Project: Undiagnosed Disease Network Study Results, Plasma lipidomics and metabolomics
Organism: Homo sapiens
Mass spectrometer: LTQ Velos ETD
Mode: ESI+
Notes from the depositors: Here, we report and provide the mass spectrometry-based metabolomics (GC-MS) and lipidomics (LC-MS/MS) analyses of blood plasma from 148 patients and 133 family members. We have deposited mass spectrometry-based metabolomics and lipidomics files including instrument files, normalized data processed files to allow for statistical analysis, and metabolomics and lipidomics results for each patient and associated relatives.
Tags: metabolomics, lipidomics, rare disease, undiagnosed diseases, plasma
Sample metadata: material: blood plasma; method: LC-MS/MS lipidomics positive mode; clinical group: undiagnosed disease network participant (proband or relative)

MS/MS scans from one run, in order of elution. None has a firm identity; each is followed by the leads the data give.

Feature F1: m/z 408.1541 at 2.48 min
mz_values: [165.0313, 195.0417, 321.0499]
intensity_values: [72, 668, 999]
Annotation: Tentative formulas, best first: C18H28NNaO6P+, score 0.13.

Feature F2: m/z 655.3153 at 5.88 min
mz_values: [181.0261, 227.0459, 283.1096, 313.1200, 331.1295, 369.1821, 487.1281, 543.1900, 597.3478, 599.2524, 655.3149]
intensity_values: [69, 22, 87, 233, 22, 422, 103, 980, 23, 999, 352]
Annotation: Precursor loses C4H8 to 599.2524. Tentative formulas, best first: C40H44N2NaO5+, score 0.18.

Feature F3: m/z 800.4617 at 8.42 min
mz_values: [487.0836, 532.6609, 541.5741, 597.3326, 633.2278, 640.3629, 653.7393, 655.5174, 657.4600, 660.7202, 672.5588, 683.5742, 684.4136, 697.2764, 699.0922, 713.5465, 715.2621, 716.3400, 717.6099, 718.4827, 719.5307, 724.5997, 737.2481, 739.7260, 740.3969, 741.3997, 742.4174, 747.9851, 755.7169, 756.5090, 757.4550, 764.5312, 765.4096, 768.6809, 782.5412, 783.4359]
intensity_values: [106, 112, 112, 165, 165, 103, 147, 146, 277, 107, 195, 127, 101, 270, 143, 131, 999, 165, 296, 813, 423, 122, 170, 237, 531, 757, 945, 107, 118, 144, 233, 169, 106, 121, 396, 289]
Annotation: Precursor loses NH3 to 783.4359, HNCO to 757.4550.

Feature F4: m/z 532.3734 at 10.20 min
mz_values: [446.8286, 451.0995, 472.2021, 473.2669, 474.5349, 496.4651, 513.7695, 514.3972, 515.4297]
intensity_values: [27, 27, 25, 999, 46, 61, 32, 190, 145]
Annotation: Composition C26H56NNaO6P+; not identified further. A better scan would help confirm this. Much of the strong signal is not assigned to this ion.

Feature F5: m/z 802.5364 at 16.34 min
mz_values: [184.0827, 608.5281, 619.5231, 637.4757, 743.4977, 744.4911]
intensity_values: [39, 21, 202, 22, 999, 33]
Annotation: Best ion formula, uncertain: C44H78NNaO8P+. Likely class: Glycerophospholipids. A better scan would help confirm this. Confidence 0.90.

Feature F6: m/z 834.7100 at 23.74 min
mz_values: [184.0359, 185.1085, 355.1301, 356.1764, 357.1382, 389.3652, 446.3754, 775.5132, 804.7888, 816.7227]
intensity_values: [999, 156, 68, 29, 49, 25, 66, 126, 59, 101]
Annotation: A weak lead: SM 42:0;O3, C47H97N2O7P, [M+H]+. The selected precursor is its M+1 isotope peak. Confidence 0.68.

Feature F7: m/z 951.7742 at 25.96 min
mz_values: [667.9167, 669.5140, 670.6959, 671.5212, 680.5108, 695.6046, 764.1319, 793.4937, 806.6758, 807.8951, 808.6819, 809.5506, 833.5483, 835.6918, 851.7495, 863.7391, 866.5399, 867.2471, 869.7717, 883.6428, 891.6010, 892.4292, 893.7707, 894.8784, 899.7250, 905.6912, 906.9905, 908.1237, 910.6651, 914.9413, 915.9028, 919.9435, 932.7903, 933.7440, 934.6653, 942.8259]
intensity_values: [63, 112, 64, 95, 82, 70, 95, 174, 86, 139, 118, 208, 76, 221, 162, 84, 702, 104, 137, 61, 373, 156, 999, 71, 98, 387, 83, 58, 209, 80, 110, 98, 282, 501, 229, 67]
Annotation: Best ion formula, uncertain: C59H103N2O7+. Another ion of the same compound would help confirm this.
